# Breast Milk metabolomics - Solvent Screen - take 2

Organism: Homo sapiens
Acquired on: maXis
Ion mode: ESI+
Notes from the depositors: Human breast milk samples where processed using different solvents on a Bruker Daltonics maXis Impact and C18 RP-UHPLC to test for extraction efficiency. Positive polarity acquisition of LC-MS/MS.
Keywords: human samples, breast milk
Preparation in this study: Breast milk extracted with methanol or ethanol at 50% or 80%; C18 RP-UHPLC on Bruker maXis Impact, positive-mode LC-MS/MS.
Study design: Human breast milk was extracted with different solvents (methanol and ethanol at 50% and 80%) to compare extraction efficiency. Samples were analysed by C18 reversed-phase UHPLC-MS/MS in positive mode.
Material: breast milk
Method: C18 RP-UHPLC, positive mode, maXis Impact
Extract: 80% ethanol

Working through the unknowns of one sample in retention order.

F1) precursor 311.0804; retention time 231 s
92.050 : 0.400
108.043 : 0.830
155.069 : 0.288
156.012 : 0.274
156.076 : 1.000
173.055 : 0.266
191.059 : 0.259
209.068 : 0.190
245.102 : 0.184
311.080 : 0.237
Likely Sulfadimethoxine, COc1cc(NS(=O)(=O)c2ccc(N)cc2)nc(OC)n1 (C12H14N4O4S, [M+H]+).
Peak formulas, by exact mass: 311.080 C12H15N4O4S+ (precursor) | 245.102 C12H13N4O2+ (H2O2S lost) | 191.059 C5H11N4O2S+ | 173.055 C6H9N2O4+ | 156.076 C6H10N3O2+ (piece *Nc1cc(OC)nc(OC)n1) | 156.012 C6H6NO2S+ (piece *S(=O)(=O)c1ccc(N)cc1) | 108.043 C6H6NO+ | 92.050 C6H6N+ (piece *c1ccc(N)cc1)
Candidates for C12H14N4O4S [M+H]+, with the chance of each: 0.78 Sulfadimethoxine, COc1cc(NS(=O)(=O)c2ccc(N)cc2)nc(OC)n1 | 0.11 sulphamoprine, COc1cc(OC)nc(NS(=O)(=O)c2ccc(N)cc2)n1 | 0.07 Sulfadoxine, COc1ncnc(NS(=O)(=O)c2ccc(N)cc2)c1OC | 0.04 none of these

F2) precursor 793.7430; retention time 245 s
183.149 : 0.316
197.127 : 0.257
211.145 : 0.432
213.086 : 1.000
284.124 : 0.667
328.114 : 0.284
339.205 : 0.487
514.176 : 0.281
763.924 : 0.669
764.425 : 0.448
No confident match or formula.

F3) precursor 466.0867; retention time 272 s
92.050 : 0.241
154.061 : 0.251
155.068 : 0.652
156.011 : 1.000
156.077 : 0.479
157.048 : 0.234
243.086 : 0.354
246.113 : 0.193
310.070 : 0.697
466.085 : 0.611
Tentative composition C18H20N5O6S2+.
Peak formulas, by exact mass: 466.085 C18H20N5O6S2+ (precursor) | 246.113 C14H16NO3+ | 157.048 C7H9O4+ | 156.077 C6H10N3O2+ | 156.011 C6H6NO2S+ | 155.068 C3H11N2O5+ | 154.061 C6H8N3O2+ | 92.050 C6H6N+
Candidates for C18H19N5O6S2 [M+H]+, with the chance of each: 0.23 COc1cc(NS(=O)(=O)c2ccc(NS(=O)(=O)c3ccc(N)cc3)cc2)nc(OC)n1 | 0.08 COc1ncnc(NS(=O)(=O)c2ccc(NS(=O)(=O)c3ccc(N)cc3)cc2)c1OC | 0.69 none of these

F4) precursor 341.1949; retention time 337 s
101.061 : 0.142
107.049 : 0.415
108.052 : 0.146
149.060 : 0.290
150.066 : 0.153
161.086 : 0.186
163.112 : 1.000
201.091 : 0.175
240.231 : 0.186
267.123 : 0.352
Fragments with one fitting formula: 101.061 C5H9O2+.

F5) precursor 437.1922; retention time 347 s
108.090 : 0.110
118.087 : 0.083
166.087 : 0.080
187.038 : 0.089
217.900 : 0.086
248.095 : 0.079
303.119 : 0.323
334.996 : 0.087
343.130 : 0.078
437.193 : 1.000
Tentative composition C24H30NaO6+. This ion alone may not settle the call.

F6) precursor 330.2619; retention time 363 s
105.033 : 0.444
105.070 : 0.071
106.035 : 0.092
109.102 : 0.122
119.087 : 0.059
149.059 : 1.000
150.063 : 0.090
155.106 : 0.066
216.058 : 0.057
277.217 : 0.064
Fragments with one fitting formula: 109.102 C8H13+.

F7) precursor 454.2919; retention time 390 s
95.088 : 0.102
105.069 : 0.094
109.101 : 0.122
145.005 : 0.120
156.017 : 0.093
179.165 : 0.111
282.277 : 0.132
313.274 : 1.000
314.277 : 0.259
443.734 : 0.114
Tentative composition C21H45NO7P+. Class: Glycerophospholipids.
Peak formulas, by exact mass: 313.274 C19H37O3+ | 282.277 C18H36NO+ | 145.005 C5H6O3P+ | 109.101 C8H13+ | 105.069 C8H9+

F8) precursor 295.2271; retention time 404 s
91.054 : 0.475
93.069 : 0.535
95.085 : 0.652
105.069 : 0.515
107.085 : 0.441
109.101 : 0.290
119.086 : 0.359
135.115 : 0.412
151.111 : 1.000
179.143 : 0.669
Ion C18H31O3+, likely [M+H]+ of C18H30O3; structure open.
Peak formulas, by exact mass: 179.143 C12H19O+ | 151.111 C10H15O+ | 135.115 C10H15+ | 119.086 C9H11+ | 109.101 C8H13+ | 107.085 C8H11+ | 105.069 C8H9+ | 95.085 C7H11+ | 93.069 C7H9+ | 91.054 C7H7+
